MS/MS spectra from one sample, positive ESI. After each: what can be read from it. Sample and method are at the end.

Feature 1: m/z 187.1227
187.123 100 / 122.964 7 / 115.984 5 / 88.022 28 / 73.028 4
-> Composition C12H15N2+; not identified further. This scan alone may not settle the call. Observed at 7.1 min.

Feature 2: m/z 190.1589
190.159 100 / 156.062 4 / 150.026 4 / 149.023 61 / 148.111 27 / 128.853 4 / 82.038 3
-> Composition C13H20N+; not identified further. This scan alone may not settle the call. Observed at 6.9 min.

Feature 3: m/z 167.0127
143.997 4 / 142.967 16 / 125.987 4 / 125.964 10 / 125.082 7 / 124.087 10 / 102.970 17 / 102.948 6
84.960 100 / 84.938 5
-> Reads as inorganic or metal-containing ion. Observed at 7.1 min.

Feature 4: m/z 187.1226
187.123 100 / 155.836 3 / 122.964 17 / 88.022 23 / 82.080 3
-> Tentative composition C12H15N2+. This scan alone may not settle the call. Observed at 7.2 min.

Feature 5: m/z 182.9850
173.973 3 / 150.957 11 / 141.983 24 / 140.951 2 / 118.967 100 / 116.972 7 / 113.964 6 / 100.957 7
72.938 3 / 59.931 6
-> Reads as inorganic or metal-containing ion. Observed at 7.1 min.

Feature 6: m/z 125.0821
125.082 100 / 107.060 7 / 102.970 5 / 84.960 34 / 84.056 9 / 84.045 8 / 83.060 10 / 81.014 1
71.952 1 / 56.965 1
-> C5H9N4+; most likely C5H8N4 as [M+H]+. No structure assigned. Observed at 7.3 min.

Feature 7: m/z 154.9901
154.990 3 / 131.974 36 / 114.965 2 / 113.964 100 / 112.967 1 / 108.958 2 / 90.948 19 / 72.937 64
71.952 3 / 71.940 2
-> Reads as inorganic or metal-containing ion. Observed at 7.1 min.

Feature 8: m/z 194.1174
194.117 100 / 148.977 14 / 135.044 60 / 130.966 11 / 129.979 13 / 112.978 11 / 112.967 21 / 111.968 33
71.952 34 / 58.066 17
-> C11H16NO2+; most likely C11H16NO2 as [M]+. No structure assigned. Observed at 7.3 min.

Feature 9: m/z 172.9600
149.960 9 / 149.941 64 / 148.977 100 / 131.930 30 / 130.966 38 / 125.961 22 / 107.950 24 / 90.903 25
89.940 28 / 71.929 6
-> Reads as inorganic or metal-containing ion. Observed at 7.0 min.

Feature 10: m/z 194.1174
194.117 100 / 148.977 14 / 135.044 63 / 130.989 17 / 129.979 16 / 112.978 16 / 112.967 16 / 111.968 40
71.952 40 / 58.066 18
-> C11H16NO2+; most likely C11H16NO2 as [M]+. No structure assigned. Observed at 7.0 min.

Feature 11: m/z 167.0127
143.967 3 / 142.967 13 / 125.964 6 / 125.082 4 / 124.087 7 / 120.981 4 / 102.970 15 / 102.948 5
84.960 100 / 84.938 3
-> Reads as inorganic or metal-containing ion. Observed at 6.9 min.

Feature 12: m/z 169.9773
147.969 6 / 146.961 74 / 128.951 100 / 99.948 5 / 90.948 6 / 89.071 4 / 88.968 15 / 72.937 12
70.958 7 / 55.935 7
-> Reads as inorganic or metal-containing ion. Observed at 7.1 min.

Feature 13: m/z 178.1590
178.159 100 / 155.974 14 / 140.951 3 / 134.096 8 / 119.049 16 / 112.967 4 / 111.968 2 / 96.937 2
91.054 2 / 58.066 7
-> Tentative composition C12H20N+. Observed at 7.2 min.

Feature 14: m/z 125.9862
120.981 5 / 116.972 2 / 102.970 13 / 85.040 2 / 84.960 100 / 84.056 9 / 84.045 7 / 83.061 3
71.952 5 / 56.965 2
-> Reads as calcium adduct ion (CaC3H4NO2+). Observed at 7.0 min.

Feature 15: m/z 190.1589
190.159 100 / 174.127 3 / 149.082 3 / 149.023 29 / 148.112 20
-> Composition C13H20N+; not identified further. Observed at 7.3 min.

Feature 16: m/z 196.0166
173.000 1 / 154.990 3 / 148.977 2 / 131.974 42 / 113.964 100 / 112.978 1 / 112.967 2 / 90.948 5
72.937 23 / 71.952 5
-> Reads as inorganic or metal-containing ion. Observed at 7.2 min.

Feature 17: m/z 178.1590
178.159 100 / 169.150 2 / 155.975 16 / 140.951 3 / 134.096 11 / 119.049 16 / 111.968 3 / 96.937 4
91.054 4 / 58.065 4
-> Tentative composition C12H20N+. Observed at 6.9 min.

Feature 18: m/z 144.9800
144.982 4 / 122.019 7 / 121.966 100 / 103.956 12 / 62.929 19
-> Reads as inorganic or metal-containing ion. This scan alone may not settle the call. Observed at 7.1 min.

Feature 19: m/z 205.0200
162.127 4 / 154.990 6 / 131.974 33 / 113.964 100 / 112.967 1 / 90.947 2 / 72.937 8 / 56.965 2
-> Reads as inorganic or metal-containing ion. Observed at 7.2 min.

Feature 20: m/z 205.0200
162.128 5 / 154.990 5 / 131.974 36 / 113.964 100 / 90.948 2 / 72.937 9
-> Reads as inorganic or metal-containing ion. Observed at 7.4 min.

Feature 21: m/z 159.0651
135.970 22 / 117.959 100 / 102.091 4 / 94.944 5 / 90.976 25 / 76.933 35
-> Reads as inorganic or metal-containing ion. Observed at 7.0 min.

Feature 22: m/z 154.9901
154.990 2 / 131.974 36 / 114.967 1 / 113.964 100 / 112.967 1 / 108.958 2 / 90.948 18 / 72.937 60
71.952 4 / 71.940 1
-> Reads as inorganic or metal-containing ion. Observed at 6.9 min.

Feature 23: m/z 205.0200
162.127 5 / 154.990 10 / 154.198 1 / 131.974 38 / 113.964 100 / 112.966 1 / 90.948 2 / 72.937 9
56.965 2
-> Reads as inorganic or metal-containing ion. Observed at 7.0 min.

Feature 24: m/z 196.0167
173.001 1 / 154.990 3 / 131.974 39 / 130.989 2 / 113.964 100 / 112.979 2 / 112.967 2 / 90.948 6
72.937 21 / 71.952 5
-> Reads as inorganic or metal-containing ion. Observed at 7.0 min.

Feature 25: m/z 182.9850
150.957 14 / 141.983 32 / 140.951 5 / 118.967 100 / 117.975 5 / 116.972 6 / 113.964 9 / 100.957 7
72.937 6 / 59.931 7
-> Reads as inorganic or metal-containing ion. Observed at 6.9 min.

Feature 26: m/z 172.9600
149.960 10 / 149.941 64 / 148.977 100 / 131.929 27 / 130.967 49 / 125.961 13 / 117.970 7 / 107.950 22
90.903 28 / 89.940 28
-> Reads as inorganic or metal-containing ion. Observed at 7.2 min.

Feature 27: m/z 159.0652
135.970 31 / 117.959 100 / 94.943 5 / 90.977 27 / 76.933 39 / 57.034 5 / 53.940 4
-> Reads as inorganic or metal-containing ion. Observed at 7.1 min.

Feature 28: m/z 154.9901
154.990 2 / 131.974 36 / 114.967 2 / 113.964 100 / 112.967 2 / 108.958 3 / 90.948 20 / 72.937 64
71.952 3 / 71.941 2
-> Reads as inorganic or metal-containing ion. Observed at 7.2 min.

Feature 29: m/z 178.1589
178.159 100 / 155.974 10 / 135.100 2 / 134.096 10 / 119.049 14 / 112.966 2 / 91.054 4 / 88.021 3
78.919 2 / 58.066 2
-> Tentative composition C12H20N+. Observed at 7.1 min.

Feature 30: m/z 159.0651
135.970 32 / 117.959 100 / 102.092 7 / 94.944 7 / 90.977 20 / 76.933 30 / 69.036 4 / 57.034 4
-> Reads as inorganic or metal-containing ion. Observed at 7.3 min.

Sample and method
Instrument: Q Exactive
Method: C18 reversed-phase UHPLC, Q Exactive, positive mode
Run type: blank
Study: SEED - Rat Cecum
Keywords: SEED, CMI, rat, cecum
MassIVE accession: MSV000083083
